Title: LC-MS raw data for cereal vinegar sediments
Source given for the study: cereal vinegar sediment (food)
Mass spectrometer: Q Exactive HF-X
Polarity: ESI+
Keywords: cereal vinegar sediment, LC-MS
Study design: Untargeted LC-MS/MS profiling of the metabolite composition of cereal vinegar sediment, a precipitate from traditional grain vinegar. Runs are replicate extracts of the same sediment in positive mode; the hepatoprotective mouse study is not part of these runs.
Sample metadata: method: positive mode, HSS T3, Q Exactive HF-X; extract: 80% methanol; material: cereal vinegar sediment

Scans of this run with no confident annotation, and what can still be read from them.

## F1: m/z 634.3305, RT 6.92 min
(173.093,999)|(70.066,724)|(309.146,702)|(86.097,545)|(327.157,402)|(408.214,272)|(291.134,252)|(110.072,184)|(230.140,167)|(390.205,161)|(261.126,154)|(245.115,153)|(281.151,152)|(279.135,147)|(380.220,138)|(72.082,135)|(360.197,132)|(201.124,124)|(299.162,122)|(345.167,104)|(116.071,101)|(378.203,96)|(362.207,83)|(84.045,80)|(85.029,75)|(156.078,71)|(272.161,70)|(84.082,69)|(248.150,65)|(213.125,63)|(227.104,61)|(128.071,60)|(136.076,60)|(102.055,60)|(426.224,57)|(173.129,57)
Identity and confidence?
Small ions: 173.129 C8H17N2O2+, 173.093 C7H13N2O3+, 156.078 C6H10N3O2+, 136.076 C8H10NO+, 128.071 C6H10NO2+, 116.071 C5H10NO2+, 110.072 C5H8N3+, 102.055 C4H8NO2+, 86.097 C5H12N+, 85.029 C4H5O2+, 84.082 C5H10N+, 84.045 C4H6NO+. Possible markers: 110.072 (histidine immonium), 86.097 (leucine or isoleucine immonium).

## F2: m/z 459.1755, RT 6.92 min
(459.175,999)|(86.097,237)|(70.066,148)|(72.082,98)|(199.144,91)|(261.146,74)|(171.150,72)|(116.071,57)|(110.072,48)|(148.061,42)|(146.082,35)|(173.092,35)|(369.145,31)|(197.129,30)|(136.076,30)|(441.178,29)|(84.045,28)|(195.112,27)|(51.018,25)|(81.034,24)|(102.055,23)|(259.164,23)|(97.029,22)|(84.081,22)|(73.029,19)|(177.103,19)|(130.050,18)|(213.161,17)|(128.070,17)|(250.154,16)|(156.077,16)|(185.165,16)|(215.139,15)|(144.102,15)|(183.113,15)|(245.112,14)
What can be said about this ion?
Small ions: 173.092 C7H13N2O3+, 171.150 C9H19N2O+, 148.061 C5H10NO4+, 146.082 C6H12NO3+, 144.102 C7H14NO2+, 136.076 C8H10NO+, 130.050 C5H8NO3+, 116.071 C5H10NO2+, 110.072 C5H8N3+, 102.055 C4H8NO2+, 97.029 C5H5O2+, 86.097 C5H12N+, 84.081 C5H10N+, 84.045 C4H6NO+, 81.034 C5H5O+, 73.029 C3H5O2+. Possible markers: 110.072 (histidine immonium), 86.097 (leucine or isoleucine immonium).

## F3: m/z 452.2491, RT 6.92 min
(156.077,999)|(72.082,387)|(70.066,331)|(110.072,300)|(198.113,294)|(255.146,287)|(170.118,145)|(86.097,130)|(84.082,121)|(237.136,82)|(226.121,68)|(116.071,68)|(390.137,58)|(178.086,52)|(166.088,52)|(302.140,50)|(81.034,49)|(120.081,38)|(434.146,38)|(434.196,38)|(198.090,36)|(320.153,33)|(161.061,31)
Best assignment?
Small ions: 170.118 C9H16NO2+, 156.077 C6H10N3O2+, 116.071 C5H10NO2+, 110.072 C5H8N3+, 86.097 C5H12N+, 84.082 C5H10N+, 72.082 C4H10N+, 70.066 C4H8N+. Possible markers: 110.072 (histidine immonium), 70.066 (proline immonium).

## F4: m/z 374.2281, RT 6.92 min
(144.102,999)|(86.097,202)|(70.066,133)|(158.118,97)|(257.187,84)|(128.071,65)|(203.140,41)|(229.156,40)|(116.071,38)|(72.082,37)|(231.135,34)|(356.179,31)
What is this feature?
Best ion formula, uncertain: C17H32N3O6+.
Fragment ions: 70.066 = C4H8N+; 86.097 = C5H12N+; 128.071 = C6H10NO2+; 144.102 = C7H14NO2+; 158.118 = C8H16NO2+; 203.140 = C9H19N2O3+; 257.187 = C13H25N2O3+

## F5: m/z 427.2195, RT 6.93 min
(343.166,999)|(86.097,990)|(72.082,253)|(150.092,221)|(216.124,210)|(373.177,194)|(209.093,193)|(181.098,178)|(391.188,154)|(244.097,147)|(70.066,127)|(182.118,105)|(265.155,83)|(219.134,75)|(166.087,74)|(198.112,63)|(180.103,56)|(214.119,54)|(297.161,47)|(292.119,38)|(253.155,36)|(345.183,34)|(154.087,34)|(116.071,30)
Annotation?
Small ions: 150.092 C9H12NO+, 86.097 C5H12N+, 72.082 C4H10N+, 70.066 C4H8N+. Possible markers: 86.097 (leucine or isoleucine immonium).

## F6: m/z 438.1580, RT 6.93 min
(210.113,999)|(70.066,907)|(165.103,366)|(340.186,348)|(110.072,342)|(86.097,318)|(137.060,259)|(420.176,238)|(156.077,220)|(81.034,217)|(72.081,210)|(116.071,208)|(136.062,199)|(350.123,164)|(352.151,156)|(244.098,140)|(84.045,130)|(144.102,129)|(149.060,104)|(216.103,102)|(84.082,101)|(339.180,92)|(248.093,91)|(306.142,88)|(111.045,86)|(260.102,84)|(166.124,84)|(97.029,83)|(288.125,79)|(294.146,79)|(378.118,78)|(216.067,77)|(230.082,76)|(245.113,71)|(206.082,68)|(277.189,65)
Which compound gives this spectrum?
Small ions: 166.124 C10H16NO+, 165.103 C9H13N2O+, 156.077 C6H10N3O2+, 144.102 C7H14NO2+, 136.062 C5H6N5+, 116.071 C5H10NO2+, 111.045 C6H7O2+, 110.072 C5H8N3+, 97.029 C5H5O2+, 86.097 C5H12N+, 84.082 C5H10N+, 84.045 C4H6NO+, 81.034 C5H5O+, 72.081 C4H10N+, 70.066 C4H8N+. Possible markers: 136.062 (protonated adenine), 110.072 (histidine immonium), 86.097 (leucine or isoleucine immonium).

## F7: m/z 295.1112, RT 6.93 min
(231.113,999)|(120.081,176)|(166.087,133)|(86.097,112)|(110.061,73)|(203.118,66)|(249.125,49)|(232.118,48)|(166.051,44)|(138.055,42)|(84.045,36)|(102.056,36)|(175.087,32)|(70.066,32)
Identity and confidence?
Best ion formula, uncertain: C14H19N2O3S+.
Fragment ions: 86.097 = C5H12N+; 110.061 = C6H8NO+; 120.081 = C8H10N+; 138.055 = C7H8NO2+; 166.051 = C8H8NO3+; 166.087 = C9H12NO2+; 203.118 = C12H15N2O+ loss of C2H4O2S; 231.113 = C13H15N2O2+ loss of CH4OS; 249.125 = C13H17N2O3+ loss of CH2S

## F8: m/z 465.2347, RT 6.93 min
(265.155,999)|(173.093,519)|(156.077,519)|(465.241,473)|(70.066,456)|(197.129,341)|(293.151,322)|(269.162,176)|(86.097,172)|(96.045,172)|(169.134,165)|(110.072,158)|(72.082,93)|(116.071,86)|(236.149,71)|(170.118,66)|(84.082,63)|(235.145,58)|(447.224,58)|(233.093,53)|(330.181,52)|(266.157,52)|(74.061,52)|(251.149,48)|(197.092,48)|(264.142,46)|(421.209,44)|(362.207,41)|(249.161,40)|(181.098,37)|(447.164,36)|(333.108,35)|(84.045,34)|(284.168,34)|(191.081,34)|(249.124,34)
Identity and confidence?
Best ion formula, uncertain: C22H33N4O7+.
Fragment ions: 70.066 = C4H8N+; 72.082 = C4H10N+; 74.061 = C3H8NO+; 84.082 = C5H10N+; 86.097 = C5H12N+; 96.045 = C5H6NO+; 110.072 = C5H8N3+; 116.071 = C5H10NO2+; 156.077 = C6H10N3O2+; 169.134 = C9H17N2O+; 170.118 = C9H16NO2+; 173.093 = C7H13N2O3+; 197.092 = C9H13N2O3+; 197.129 = C10H17N2O2+; 233.093 = C12H13N2O3+; 235.145 = C13H19N2O2+; 251.149 = C11H23O6+; 265.155 = C14H21N2O3+; 293.151 = C15H21N2O4+; 421.209 = C20H29N4O6+ loss of C2H4O; 465.241 = precursor

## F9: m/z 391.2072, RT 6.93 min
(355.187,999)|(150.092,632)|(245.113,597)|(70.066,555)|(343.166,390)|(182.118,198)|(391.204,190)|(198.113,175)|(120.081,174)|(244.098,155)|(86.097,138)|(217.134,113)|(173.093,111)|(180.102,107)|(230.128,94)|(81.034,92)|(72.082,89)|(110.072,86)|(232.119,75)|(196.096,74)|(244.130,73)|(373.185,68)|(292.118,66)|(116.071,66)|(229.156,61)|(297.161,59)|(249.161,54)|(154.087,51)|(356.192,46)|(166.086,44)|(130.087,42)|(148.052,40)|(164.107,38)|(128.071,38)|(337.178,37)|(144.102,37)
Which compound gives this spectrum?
Best ion formula, uncertain: C17H31N2O8+. The call may need more than this one scan.
Fragment ions: 70.066 = C4H8N+; 72.082 = C4H10N+; 81.034 = C5H5O+; 86.097 = C5H12N+; 116.071 = C5H10NO2+; 120.081 = C8H10N+; 130.087 = C6H12NO2+; 150.092 = C9H12NO+; 154.087 = C8H12NO2+; 166.086 = C9H12NO2+; 173.093 = C7H13N2O3+; 180.102 = C10H14NO2+; 182.118 = C10H16NO2+; 198.113 = C10H16NO3+; 229.156 = C11H21N2O3+; 232.119 = C10H18NO5+; 244.098 = C14H14NO3+; 245.113 = C10H17N2O5+; 249.161 = C14H21N2O2+; 292.118 = C15H18NO5+ loss of C2H13NO3; 355.187 = C17H27N2O6+ loss of 2 H2O

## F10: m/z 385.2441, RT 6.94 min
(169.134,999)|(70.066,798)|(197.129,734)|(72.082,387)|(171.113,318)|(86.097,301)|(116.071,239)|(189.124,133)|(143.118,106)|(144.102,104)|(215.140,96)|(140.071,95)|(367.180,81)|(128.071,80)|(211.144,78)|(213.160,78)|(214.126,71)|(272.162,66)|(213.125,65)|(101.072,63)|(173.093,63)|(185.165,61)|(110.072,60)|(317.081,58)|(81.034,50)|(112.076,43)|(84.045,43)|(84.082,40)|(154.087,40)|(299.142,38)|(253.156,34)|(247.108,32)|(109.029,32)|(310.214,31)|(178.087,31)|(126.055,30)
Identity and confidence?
Ion C18H33N4O5+, likely [M+H]+ of C18H32N4O5; structure open.
Fragment ions: 70.066 = C4H8N+; 72.082 = C4H10N+; 81.034 = C5H5O+; 84.045 = C4H6NO+; 84.082 = C5H10N+; 86.097 = C5H12N+; 101.072 = C4H9N2O+; 110.072 = C5H8N3+; 112.076 = C6H10NO+; 116.071 = C5H10NO2+; 128.071 = C6H10NO2+; 140.071 = C7H10NO2+; 143.118 = C7H15N2O+; 144.102 = C7H14NO2+; 169.134 = C9H17N2O+; 171.113 = C8H15N2O2+; 173.093 = C7H13N2O3+; 185.165 = C10H21N2O+; 189.124 = C8H17N2O3+; 197.129 = C10H17N2O2+; 211.144 = C11H19N2O2+; 213.125 = C10H17N2O3+; 213.160 = C11H21N2O2+; 215.140 = C10H19N2O3+; 272.162 = C12H22N3O4+

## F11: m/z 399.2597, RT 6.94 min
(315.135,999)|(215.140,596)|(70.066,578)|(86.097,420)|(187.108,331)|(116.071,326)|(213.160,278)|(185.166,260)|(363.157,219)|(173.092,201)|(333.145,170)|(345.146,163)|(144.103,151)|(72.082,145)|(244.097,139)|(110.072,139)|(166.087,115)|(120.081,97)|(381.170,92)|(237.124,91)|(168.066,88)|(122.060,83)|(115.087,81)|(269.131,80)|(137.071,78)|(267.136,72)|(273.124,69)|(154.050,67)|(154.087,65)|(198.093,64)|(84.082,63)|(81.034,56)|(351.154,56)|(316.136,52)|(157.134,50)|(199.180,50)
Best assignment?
Best ion formula, uncertain: C19H35N4O5+.
Fragment ions: 70.066 = C4H8N+; 72.082 = C4H10N+; 81.034 = C5H5O+; 84.082 = C5H10N+; 86.097 = C5H12N+; 110.072 = C5H8N3+; 115.087 = C5H11N2O+; 116.071 = C5H10NO2+; 120.081 = C8H10N+; 122.060 = C7H8NO+; 137.071 = C7H9N2O+; 144.103 = C7H14NO2+; 154.050 = C7H8NO3+; 154.087 = C8H12NO2+; 157.134 = C8H17N2O+; 166.087 = C9H12NO2+; 168.066 = C8H10NO3+; 173.092 = C7H13N2O3+; 185.166 = C10H21N2O+; 187.108 = C8H15N2O3+; 198.093 = C13H12NO+; 213.160 = C11H21N2O2+; 215.140 = C10H19N2O3+; 237.124 = C12H17N2O3+; 267.136 = C13H19N2O4+

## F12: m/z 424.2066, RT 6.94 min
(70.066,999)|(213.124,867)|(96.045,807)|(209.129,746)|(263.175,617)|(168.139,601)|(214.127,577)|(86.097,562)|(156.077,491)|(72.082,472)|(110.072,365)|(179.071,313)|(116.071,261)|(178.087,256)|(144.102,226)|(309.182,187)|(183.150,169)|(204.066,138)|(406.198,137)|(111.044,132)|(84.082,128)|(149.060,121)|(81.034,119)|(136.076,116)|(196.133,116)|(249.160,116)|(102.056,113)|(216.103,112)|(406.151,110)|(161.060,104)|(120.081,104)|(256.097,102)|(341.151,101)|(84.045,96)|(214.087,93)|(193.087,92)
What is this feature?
Mass differences fit H2O to 406.198. Small ions: 168.139 C10H18NO+, 156.077 C6H10N3O2+, 144.102 C7H14NO2+, 136.076 C8H10NO+, 120.081 C8H10N+, 116.071 C5H10NO2+, 111.044 C6H7O2+, 110.072 C5H8N3+, 102.056 C4H8NO2+, 96.045 C5H6NO+, 86.097 C5H12N+, 84.082 C5H10N+, 84.045 C4H6NO+, 81.034 C5H5O+, 70.066 C4H8N+. Possible markers: 110.072 (histidine immonium), 86.097 (leucine or isoleucine immonium), 70.066 (proline immonium). Candidate ion formulas, none certain: C20H30N3O7+ 0.15.

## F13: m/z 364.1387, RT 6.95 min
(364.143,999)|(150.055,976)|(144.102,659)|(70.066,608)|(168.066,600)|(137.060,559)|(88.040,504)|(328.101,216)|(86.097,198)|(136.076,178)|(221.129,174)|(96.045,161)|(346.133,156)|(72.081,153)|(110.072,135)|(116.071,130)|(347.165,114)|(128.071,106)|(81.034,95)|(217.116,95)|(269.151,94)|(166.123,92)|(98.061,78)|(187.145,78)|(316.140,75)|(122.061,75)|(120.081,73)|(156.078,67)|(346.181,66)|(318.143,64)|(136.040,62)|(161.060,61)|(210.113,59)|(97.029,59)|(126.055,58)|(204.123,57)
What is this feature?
Best ion formula, uncertain: C18H22NO7+.
Fragment ions: 70.066 = C4H8N+; 72.081 = C4H10N+; 81.034 = C5H5O+; 86.097 = C5H12N+; 88.040 = C3H6NO2+; 96.045 = C5H6NO+; 97.029 = C5H5O2+; 98.061 = C5H8NO+; 116.071 = C5H10NO2+; 120.081 = C8H10N+; 122.061 = C7H8NO+; 126.055 = C6H8NO2+; 128.071 = C6H10NO2+; 136.040 = C7H6NO2+; 136.076 = C8H10NO+; 137.060 = C8H9O2+; 144.102 = C7H14NO2+; 150.055 = C8H8NO2+; 161.060 = C10H9O2+; 166.123 = C10H16NO+; 168.066 = C8H10NO3+; 210.113 = C11H16NO3+; 364.143 = precursor

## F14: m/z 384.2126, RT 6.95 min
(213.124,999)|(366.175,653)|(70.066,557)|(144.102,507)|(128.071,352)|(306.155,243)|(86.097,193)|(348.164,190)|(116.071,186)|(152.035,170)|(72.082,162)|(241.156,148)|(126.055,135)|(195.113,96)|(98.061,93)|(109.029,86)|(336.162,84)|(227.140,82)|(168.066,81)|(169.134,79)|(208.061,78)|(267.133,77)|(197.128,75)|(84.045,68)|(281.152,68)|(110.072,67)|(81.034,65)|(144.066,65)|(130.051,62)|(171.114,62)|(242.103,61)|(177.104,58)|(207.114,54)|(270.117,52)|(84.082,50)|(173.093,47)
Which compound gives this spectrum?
Ion C18H30N3O6+, likely [M+H]+ of C18H29N3O6; structure open.
Ranked candidates for C18H29N3O6 [M+H]+: 0.14 CCCNC(=O)C1OC1C(=O)NC(C(=O)N1CCCC1C(=O)O)C(C)CC; 0.05 CCCC(=O)OC(C)C(N)C(=O)N1CCCC1C(=O)N1CCCC1C(=O)O (in silico); 0.81 other
Fragment ions: 70.066 = C4H8N+; 72.082 = C4H10N+; 81.034 = C5H5O+; 84.045 = C4H6NO+; 84.082 = C5H10N+; 86.097 = C5H12N+; 98.061 = C5H8NO+; 109.029 = C6H5O2+; 110.072 = C5H8N3+; 116.071 = C5H10NO2+; 126.055 = C6H8NO2+; 128.071 = C6H10NO2+; 130.051 = C5H8NO3+; 144.066 = C6H10NO3+; 144.102 = C7H14NO2+; 152.035 = C7H6NO3+; 168.066 = C8H10NO3+; 169.134 = C9H17N2O+; 171.114 = C8H15N2O2+; 173.093 = C7H13N2O3+; 177.104 = C10H13N2O+; 195.113 = C10H15N2O2+; 207.114 = C11H15N2O2+; 208.061 = C10H10NO4+; 213.124 = C10H17N2O3+; 227.140 = C11H19N2O3+; 241.156 = C12H21N2O3+; 242.103 = C11H16NO5+

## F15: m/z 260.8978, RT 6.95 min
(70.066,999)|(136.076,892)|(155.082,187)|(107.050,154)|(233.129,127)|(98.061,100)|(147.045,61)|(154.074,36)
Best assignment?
Unknown.

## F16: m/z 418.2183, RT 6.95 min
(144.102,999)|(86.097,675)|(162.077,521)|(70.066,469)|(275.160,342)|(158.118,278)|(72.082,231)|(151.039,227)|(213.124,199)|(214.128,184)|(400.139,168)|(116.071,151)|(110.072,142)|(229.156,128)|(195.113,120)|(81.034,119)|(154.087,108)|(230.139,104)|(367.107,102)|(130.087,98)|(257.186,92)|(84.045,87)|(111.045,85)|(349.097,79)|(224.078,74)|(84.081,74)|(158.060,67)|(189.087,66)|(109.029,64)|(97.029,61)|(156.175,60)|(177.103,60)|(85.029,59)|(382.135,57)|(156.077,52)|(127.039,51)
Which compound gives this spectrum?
Small ions: 162.077 C6H12NO4+, 158.118 C8H16NO2+, 158.060 C10H8NO+, 156.175 C10H22N+, 156.077 C6H10N3O2+, 154.087 C8H12NO2+, 144.102 C7H14NO2+, 130.087 C6H12NO2+, 127.039 C6H7O3+, 116.071 C5H10NO2+, 111.045 C6H7O2+, 110.072 C5H8N3+, 109.029 C6H5O2+, 97.029 C5H5O2+, 86.097 C5H12N+, 85.029 C4H5O2+, 84.081 C5H10N+, 84.045 C4H6NO+, 81.034 C5H5O+, 72.082 C4H10N+. Possible markers: 86.097 (leucine or isoleucine immonium). Candidate ion formulas, none certain: C18H32N3O8+ 0.27.
